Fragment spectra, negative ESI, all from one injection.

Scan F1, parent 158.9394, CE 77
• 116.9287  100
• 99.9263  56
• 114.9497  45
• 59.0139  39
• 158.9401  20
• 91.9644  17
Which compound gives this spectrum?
Reads as inorganic or metal-containing ion. Confidence 0.80. Retention time: 598 s.

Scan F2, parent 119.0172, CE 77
• 119.0171  100 C4H7O2S- precursor
• 76.9702  64 CHO2S- loss of C3H6
• 60.9754  20 CHOS- loss of C3H6O
• 101.0070  12 C4H5OS- loss of H2O
• 59.9674  8
What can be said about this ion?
Tentative composition C4H7O2S-. Class: Sulfonyls. Confidence 0.51. The spectrum may be mixed. Retention time: 598 s.

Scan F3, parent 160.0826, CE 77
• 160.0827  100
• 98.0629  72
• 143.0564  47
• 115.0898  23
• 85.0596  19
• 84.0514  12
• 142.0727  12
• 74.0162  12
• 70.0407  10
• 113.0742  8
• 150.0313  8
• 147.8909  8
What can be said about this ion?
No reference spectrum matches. Formula: undetermined. Mass differences fit NH3 to 143.0564, H2O to 142.0727. Retention time: 599 s.

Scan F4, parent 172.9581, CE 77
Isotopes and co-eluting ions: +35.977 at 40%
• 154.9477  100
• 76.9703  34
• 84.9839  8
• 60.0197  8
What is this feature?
Reads as inorganic or metal-containing ion. Confidence 0.65. Retention time: 599 s.

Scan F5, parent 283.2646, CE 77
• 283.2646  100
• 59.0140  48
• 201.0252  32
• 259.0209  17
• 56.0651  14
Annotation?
C18H35O2-; most likely C18H36O2 as [M-H]-. No structure assigned. The spectrum may be mixed. Retention time: 600 s.

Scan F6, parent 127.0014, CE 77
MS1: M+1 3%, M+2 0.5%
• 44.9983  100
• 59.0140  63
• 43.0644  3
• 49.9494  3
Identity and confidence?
Probably not a sample metabolite as such: salt cluster ion, C3H4O4Na-. A better scan would help confirm this. Confidence 0.95. Retention time: 600 s.

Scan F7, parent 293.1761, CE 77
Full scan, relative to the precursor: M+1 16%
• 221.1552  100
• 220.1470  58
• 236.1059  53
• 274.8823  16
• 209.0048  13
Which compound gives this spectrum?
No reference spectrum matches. Formula candidates: C17H25O4- 0.90. Retention time: 601 s.

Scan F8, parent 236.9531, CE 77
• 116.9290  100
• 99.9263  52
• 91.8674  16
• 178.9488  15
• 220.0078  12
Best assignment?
Reads as inorganic or metal-containing ion. A better scan would help confirm this. Confidence 0.78. Retention time: 601 s.

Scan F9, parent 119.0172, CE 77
• 119.0170  100 C4H7O2S- precursor
• 76.9701  58 CHO2S- loss of C3H6
• 60.9753  16 CHOS- loss of C3H6O
• 59.9675  8
• 101.0073  7 C4H5OS- loss of H2O
• 57.0231  5
• 43.0716  5
Identity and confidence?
Tentative composition C4H7O2S-. Confidence 0.51. The spectrum may be mixed. Retention time: 602 s.

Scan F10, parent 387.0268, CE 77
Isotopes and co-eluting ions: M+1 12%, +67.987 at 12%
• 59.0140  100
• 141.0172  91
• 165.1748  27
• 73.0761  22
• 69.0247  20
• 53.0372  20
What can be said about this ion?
Probably not a sample metabolite as such: salt cluster ion, C10H15O10Na4-. Confidence 0.83. Retention time: 602 s.

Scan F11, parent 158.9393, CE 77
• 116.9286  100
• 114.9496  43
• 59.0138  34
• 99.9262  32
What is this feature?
Reads as inorganic or metal-containing ion. Confidence 0.80. Retention time: 602 s.

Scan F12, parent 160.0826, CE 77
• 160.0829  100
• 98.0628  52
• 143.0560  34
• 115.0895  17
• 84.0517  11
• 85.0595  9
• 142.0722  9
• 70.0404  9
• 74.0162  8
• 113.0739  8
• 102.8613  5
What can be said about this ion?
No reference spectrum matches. Formula: undetermined. Mass differences fit NH3 to 143.0560, H2O to 142.0722. Retention time: 602 s.

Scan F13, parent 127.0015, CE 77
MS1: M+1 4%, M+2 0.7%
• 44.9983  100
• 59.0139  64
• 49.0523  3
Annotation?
Probably not a sample metabolite as such: salt cluster ion, C3H4O4Na-. A better scan would help confirm this. Confidence 0.95. Retention time: 604 s.

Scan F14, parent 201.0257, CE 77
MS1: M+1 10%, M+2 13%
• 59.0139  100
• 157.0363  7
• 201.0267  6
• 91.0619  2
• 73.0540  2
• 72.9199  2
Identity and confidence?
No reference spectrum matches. Formula candidates: C5H13O4S2- 0.12. Retention time: 605 s.

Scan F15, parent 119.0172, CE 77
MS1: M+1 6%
• 119.0172  100 C4H7O2S- precursor
• 76.9701  68 CHO2S- loss of C3H6
• 60.9753  14 CHOS- loss of C3H6O
• 59.9676  7
What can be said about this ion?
Tentative composition C4H7O2S-. Confidence 0.51. Retention time: 606 s.

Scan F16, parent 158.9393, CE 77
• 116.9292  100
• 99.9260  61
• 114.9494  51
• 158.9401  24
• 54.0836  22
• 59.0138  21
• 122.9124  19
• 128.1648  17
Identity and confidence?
Reads as inorganic or metal-containing ion. Confidence 0.80. Retention time: 606 s.

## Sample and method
Organism: Escherichia coli
MS platform: Thermo Orbitrap Exploris 240
Sample metadata: dose: 4x MIC; material: bacterial cell pellet; time: 4 h; strain: clinical isolate
Study: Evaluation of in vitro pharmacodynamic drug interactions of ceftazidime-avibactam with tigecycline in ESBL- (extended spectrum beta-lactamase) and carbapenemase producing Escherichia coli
